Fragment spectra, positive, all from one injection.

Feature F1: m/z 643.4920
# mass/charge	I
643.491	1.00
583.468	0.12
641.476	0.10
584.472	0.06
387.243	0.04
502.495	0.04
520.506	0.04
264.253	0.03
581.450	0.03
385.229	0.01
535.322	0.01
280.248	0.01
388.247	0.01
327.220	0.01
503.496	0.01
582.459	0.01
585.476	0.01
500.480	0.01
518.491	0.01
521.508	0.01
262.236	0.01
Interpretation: Ion C38H68NaO6+, likely [M+Na]+ of C38H68O6; structure open. Retention 10.0 min.

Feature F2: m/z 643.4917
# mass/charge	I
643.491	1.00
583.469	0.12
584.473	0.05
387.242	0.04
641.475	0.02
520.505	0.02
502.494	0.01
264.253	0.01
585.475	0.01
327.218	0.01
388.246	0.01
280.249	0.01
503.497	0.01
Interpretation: Ion C38H68NaO6+, likely [M+Na]+ of C38H68O6; structure open. Retention 10.1 min.

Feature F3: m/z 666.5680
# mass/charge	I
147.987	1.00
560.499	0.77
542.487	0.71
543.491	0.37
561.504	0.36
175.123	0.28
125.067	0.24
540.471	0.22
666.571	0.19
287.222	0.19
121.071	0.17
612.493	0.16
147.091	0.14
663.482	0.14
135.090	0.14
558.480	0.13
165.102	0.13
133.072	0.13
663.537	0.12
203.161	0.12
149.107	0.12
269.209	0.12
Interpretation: Fragments with one fitting formula: 165.102 C9H13N2O+. Retention 10.1 min.

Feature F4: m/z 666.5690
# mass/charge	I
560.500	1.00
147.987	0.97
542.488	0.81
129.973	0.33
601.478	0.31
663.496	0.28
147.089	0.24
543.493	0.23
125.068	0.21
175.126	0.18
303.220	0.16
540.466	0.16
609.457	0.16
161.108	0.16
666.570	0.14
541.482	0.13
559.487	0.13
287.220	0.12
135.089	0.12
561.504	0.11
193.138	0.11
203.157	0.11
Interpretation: No confident match or formula. Retention 10.1 min.

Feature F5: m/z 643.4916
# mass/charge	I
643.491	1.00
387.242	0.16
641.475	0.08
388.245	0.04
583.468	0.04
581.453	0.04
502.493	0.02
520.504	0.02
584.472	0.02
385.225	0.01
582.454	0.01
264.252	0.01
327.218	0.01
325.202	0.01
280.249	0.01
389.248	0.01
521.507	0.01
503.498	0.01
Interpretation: Ion formula probably C38H68NaO6+. Retention 10.1 min.

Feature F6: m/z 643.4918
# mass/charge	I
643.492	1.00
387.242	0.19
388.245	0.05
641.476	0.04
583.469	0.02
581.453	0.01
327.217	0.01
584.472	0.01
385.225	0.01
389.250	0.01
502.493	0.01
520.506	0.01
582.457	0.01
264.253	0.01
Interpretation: Ion formula probably C38H68NaO6+. Retention 10.1 min.

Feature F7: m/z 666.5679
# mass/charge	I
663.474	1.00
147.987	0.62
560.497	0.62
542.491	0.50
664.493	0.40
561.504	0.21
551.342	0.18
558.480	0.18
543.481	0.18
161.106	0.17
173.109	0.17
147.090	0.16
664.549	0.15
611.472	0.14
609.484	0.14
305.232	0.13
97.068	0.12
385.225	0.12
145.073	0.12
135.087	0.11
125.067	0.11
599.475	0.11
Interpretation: Ion formula probably C40H76NO6+. Retention 10.1 min.

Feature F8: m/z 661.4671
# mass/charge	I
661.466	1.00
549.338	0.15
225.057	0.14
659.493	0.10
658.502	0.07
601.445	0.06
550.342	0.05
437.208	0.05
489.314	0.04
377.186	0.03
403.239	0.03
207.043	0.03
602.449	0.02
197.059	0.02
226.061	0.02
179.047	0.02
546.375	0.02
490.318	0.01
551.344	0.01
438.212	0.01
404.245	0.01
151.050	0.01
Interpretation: Ion formula probably C37H66NaO8+. Retention 10.2 min.

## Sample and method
Species: Sarcophyton glaucum
Acquired on: maXis
This injection: material: soft coral tissue, dried; latitude and longitude as deposited: 7.34 N, 134.43 E; method: C18 reverse phase, ESI positive, maXis; extract: dichloromethane-methanol (1:1); genotype: clade D
Title: Sarcophyton coral samples from Palau
